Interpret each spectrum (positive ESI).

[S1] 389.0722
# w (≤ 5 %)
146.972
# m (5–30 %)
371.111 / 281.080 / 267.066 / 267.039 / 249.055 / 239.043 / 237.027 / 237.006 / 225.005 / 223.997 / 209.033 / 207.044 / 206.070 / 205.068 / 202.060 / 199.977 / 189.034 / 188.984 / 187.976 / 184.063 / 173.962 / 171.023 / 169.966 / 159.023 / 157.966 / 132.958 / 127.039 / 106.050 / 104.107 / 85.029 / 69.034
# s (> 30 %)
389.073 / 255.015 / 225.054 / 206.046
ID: Low-mass fragments fit 127.039 C6H7O3+, 106.050 C3H8NO3+, 104.107 C5H14NO+, 85.029 C4H5O2+, 69.034 C4H5O+. No formula scored well. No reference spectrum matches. RT = 91 s

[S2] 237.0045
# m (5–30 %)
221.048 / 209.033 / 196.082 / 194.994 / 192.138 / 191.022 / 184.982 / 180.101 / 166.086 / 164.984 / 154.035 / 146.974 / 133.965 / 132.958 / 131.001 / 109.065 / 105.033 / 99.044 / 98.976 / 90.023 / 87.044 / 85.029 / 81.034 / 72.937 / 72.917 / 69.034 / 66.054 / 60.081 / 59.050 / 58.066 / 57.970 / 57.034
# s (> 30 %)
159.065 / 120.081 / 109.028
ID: Low-mass fragments fit 109.028 C6H5O2+, 81.034 C5H5O+. No formula scored well. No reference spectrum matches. RT = 100 s

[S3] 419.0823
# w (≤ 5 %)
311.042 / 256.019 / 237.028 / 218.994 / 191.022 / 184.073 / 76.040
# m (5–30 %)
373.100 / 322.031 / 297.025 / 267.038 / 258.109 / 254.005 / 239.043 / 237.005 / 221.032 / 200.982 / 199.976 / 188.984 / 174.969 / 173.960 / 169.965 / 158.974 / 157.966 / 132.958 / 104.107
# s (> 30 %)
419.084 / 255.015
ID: Low-mass fragments fit 104.107 C5H14NO+. Ranked ion formulas (unconfirmed): C12H20N4NaO9S+ (score 0.23, explains 95%); C18H19N4O4S2+ (score 0.15, explains 92%). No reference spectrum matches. RT = 87 s

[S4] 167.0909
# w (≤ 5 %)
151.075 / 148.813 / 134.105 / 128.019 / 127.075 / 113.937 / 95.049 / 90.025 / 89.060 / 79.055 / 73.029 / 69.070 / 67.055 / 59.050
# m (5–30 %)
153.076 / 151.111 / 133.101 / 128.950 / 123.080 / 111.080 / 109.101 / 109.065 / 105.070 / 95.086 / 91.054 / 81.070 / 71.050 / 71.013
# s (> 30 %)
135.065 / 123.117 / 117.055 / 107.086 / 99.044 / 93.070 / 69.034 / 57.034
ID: Neutral losses: CH4O to 135.065. Fragments: 135.065 C5H11O4+, 117.055 C5H9O3+, 99.044 C5H7O2+, 69.034 C4H5O+. Ion C6H15O5+, likely [M+H]+ of C6H14O5; structure open. RT = 110 s.
Possible structures for C6H14O5 [M+H]+ (probability): Diglycerol, OCC(O)COCC(O)CO 0.25; Fucitol, CC(O)C(O)C(O)C(O)CO 0.13; 5-methoxypentane-1,2,3,4-tetrol, COCC(O)C(O)C(O)CO 0.04; not listed 0.58

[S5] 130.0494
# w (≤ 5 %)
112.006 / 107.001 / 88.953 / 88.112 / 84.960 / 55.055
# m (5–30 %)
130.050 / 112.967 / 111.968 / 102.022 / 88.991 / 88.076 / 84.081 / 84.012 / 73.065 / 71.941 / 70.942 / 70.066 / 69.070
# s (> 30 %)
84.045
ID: Neutral losses: CH2O2 to 84.045. Ion C5H8NO3+, likely [M+H]+ of C5H7NO3; structure open. RT = 81 s.
Possible structures (probability): Pyroglutamic acid, O=C1CCC(C(=O)O)N1 as [M+H]+ 0.07; glutamic acid, NC(CCC(=O)O)C(=O)O as [M+H-H2O]+ 0.05; not listed 0.88

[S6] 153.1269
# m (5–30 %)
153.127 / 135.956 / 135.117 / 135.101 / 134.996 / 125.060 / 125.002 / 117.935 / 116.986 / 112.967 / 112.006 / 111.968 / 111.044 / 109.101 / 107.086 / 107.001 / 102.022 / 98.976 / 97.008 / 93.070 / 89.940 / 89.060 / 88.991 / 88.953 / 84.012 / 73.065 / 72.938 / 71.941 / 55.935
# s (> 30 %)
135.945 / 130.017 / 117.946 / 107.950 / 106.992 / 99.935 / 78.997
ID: Neutral losses: H2O to 135.117, C2H6O to 107.086. Best ion formula, uncertain: C10H17O+. This scan alone may not settle the call. Much of the strong signal is not assigned to this ion. RT = 79 s

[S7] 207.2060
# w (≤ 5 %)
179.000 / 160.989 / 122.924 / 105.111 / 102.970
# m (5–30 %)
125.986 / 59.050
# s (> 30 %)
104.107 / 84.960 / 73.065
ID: The ion at 104.107 would be the monomer if this is a proton-bound dimer. Low-mass fragments fit 104.107 C5H14NO+. No formula scored well. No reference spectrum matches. RT = 77 s

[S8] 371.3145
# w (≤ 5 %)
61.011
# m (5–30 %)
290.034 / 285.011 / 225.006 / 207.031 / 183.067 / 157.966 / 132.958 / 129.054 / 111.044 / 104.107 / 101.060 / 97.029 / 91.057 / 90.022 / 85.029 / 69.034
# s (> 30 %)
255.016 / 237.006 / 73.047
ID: Low-mass fragments fit 111.044 C6H7O2+, 104.107 C5H14NO+, 101.060 C5H9O2+, 97.029 C5H5O2+, 85.029 C4H5O2+, 69.034 C4H5O+. No formula scored well. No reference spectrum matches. RT = 106 s

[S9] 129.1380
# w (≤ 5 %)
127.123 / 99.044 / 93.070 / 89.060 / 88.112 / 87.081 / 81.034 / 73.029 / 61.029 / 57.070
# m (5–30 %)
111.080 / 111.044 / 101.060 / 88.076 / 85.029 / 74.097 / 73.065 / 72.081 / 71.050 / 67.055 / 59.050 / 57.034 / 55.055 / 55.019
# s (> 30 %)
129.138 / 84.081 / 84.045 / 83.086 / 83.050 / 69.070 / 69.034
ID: Neutral losses: C2H7N to 84.081. Fragments: 84.081 C5H10N+, 83.086 C6H11+, 69.070 C5H9+, 55.055 C4H7+. Ion C7H17N2+, likely [M+H]+ of C7H16N2; structure open. Much of the strong signal is not assigned to this ion. RT = 100 s

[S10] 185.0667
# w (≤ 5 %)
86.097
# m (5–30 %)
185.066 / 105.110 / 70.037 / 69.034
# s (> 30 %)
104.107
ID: [M+H]+ of C5H13NO4S, probably choline sulfate, C[N+](C)(C)CCOS(=O)(=O)[O-]. Likely class: Organic sulfuric acids and derivatives. The selected precursor is its M+1 isotope peak. RT = 89 s

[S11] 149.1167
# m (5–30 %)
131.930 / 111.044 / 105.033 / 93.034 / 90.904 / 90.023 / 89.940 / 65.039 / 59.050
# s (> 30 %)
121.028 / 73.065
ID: The ion is C7H17O3+. This ion alone may not settle the call. RT = 155 s

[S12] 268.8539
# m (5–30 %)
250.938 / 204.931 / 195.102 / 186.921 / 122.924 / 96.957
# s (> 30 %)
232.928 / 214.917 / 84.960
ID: Likely inorganic or metal-containing ion. RT = 75 s

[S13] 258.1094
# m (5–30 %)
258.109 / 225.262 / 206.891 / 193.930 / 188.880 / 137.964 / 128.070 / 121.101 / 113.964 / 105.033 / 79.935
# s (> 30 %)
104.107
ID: Peaks explained: 128.070 C6H10NO2+, 105.033 C7H5O+, 104.107 C5H14NO+. Best ion formula, uncertain: C8H21NO6P+. RT = 148 s

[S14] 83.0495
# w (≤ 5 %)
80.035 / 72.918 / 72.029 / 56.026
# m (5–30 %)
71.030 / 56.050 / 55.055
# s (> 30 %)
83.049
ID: Neutral losses: CO to 55.055. The ion is C5H7O+. RT = 89 s

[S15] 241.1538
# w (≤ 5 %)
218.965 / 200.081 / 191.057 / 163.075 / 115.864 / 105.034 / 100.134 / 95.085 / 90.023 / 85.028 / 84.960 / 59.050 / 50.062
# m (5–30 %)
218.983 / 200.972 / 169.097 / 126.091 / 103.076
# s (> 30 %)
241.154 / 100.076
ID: Peaks explained: 169.097 C8H13N2O2+, 126.091 C7H12NO+, 100.076 C5H10NO+. Best ion formula, uncertain: C12H21N2O3+. RT = 81 s

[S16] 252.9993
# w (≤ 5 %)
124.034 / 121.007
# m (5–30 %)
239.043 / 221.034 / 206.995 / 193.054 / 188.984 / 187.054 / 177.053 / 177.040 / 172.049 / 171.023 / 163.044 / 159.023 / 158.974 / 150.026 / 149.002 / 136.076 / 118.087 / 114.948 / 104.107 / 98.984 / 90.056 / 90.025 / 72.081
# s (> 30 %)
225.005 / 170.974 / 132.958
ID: Neutral losses: CO to 225.005. No formula scored well. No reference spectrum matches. RT = 90 s

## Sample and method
Listed for the study as a whole: Bacteria, Fungi
Acquired on: Q Exactive Plus
Study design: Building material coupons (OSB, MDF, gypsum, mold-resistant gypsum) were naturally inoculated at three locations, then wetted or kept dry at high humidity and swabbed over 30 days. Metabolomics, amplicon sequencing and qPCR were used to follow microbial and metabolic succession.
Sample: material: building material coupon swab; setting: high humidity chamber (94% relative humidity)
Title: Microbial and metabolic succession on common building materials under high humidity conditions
